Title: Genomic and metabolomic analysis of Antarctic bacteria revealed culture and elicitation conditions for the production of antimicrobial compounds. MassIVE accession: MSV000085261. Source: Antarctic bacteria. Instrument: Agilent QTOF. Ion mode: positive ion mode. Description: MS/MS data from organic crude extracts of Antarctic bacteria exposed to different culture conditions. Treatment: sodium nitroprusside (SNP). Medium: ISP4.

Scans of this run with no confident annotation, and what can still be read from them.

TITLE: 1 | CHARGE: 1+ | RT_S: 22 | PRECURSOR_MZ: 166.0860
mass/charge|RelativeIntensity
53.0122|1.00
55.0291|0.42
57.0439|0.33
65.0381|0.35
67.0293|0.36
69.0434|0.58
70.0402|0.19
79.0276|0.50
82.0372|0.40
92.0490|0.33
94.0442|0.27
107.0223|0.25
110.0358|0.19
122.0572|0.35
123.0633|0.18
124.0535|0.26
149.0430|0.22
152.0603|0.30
Ion formula probably C9H12NO2+. Some main peaks are unassigned, so the spectrum may be mixed.

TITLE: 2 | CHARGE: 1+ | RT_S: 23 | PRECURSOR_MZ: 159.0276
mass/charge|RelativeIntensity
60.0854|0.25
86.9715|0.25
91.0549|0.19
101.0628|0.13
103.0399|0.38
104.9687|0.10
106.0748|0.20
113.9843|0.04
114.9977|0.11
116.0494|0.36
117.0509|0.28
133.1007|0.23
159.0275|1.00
Ion formula probably C5H4N4NaO+. Another ion of the same compound would help confirm this. Some main peaks are unassigned, so the spectrum may be mixed.

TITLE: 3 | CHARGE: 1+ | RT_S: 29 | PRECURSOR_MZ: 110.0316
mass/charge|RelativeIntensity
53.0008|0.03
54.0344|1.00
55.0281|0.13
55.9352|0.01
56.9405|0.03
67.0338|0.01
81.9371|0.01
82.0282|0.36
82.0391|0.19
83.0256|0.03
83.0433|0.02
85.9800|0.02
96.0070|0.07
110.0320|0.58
Low-mass fragments fit 55.0281 C2H3N2+. No formula scored well. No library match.

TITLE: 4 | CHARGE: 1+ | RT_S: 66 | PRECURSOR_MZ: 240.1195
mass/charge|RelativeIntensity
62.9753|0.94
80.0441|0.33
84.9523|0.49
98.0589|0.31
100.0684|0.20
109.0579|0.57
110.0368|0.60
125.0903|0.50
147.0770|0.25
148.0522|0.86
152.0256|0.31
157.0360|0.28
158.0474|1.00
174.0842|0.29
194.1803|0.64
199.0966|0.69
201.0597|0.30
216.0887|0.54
Ion formula probably C11H15N5Na+. Another ion of the same compound would help confirm this. Some main peaks are unassigned, so the spectrum may be mixed.

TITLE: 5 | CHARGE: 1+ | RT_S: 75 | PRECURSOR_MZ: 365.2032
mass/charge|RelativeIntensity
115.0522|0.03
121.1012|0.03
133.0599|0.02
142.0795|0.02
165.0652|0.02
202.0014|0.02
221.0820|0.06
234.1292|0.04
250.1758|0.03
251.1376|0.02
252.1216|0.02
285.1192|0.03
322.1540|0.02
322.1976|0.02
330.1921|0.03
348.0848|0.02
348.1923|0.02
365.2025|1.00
Losses from the precursor: HNCO to 322.1976. Low-mass fragments fit 121.1012 C9H13+. No formula scored well. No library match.

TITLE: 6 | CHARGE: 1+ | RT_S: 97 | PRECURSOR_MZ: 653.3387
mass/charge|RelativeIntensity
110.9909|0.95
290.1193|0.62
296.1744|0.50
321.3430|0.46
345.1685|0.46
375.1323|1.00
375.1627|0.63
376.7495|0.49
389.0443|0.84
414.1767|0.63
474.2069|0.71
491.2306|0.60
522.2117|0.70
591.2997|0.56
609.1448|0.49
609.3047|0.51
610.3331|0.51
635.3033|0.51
Losses from the precursor: HNCO to 610.3331. No formula scored well. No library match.

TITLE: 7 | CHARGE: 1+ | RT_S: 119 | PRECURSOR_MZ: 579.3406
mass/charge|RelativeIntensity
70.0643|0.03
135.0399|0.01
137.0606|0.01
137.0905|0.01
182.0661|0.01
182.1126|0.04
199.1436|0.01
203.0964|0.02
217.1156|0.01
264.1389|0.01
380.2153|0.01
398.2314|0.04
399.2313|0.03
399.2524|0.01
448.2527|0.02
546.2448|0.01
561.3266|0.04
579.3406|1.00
Losses from the precursor: H2O to 561.3266. Low-mass fragments fit 70.0643 C4H8N+. Commonly read as 70.0643 (proline immonium), though other structures fit. No formula scored well. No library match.

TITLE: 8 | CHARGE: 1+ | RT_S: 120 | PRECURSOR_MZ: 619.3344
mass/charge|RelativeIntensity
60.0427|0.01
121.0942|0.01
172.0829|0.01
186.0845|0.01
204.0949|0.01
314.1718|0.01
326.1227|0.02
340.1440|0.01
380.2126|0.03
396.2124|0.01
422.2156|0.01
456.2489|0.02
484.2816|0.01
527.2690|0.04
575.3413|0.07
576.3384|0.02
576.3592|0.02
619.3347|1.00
Ion formula probably C29H48N4NaO9+. Another ion of the same compound would help confirm this. Confidence 0.59.
Peak assignments: 619.3347 = precursor; 575.3413 = C28H48N4NaO7+ (loss of CO2); 380.2126 = C17H31N3NaO5+; 204.0949 = C5H15N3NaO4+; 186.0845 = C5H13N3NaO3+; 172.0829 = C8H11N3Na+

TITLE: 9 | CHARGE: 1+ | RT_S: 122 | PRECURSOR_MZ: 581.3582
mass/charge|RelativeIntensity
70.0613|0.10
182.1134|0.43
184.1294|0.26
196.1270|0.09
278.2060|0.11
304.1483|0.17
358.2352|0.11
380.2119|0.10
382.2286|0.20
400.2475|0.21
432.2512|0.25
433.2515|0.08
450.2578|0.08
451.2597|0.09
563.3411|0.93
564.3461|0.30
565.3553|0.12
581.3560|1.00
No formula scored well. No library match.

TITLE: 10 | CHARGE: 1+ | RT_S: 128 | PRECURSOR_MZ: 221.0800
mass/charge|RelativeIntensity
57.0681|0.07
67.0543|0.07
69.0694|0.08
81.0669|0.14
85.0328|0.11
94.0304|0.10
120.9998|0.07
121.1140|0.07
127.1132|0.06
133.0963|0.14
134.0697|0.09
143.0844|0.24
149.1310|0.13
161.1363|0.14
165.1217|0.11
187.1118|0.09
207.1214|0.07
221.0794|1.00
Low-mass fragments fit 69.0694 C5H9+, 67.0543 C5H7+, 57.0681 C4H9+. No formula scored well. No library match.

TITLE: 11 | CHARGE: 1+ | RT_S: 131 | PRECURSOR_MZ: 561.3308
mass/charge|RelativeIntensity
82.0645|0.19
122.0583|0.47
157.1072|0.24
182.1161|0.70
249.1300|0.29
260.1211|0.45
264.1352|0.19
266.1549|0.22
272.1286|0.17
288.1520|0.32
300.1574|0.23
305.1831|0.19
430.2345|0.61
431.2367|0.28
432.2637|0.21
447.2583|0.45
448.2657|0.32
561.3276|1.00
No formula scored well. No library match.

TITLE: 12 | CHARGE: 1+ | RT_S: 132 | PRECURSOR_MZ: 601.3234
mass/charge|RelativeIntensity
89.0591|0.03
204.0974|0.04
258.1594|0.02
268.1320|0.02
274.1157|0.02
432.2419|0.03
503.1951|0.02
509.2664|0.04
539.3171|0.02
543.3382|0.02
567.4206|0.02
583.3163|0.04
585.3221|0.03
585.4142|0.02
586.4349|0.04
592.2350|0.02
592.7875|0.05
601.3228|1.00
Losses from the precursor: H2O to 583.3163. Low-mass fragments fit 89.0591 C4H9O2+. Commonly read as 89.0591 (polyethylene glycol unit), though other structures fit. No formula scored well. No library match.

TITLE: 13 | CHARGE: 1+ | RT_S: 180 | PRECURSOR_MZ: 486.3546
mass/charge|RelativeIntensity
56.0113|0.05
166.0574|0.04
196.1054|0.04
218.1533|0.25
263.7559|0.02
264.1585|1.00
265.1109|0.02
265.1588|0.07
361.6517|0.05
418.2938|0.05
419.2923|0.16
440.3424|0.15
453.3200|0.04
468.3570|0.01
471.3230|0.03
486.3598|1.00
Ion formula probably C30H48NO4+. A better scan would help confirm this. Confidence 0.73.
Peak assignments: 486.3598 = precursor; 419.2923 = C29H39O2+ (loss of CH9NO2); 418.2938 = C25H40NO4+ (loss of C5H8); 265.1588 = C19H21O+; 264.1585 = C15H22NO3+; 218.1533 = C14H20NO+; 56.0113 = C2H2NO+

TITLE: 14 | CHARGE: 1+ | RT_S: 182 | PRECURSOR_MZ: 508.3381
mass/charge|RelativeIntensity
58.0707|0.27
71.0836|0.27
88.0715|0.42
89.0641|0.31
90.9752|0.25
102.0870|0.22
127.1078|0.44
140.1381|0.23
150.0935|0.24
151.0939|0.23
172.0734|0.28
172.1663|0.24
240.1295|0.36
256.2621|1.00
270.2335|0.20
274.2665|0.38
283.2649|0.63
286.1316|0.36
Ion formula probably C30H47NNaO4+. Another ion of the same compound would help confirm this. Some main peaks are unassigned, so the spectrum may be mixed.

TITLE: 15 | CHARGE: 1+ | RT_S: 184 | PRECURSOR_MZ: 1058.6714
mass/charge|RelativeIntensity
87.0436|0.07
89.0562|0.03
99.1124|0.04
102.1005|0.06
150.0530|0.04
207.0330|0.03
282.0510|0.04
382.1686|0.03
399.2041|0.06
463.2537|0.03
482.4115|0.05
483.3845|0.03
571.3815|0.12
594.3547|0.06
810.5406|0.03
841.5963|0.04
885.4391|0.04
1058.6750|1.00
Ion formula probably C53H93N7NaO13+. Confidence 0.68.
Peak assignments: 1058.6750 = precursor; 87.0436 = C4H7O2+

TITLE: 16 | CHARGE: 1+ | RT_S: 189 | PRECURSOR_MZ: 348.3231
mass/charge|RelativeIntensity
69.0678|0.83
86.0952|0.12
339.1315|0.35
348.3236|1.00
The ion is C21H43NNaO+. Another ion of the same compound would help confirm this. Some main peaks are unassigned, so the spectrum may be mixed.

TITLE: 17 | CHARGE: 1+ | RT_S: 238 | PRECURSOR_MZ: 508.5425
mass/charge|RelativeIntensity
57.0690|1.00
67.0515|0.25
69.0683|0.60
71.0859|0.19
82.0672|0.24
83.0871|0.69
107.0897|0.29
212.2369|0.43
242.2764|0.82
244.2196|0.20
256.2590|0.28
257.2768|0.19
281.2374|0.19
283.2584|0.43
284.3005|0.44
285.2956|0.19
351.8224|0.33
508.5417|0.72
Low-mass fragments fit 71.0859 C5H11+, 69.0683 C5H9+, 57.0690 C4H9+. No formula scored well. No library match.
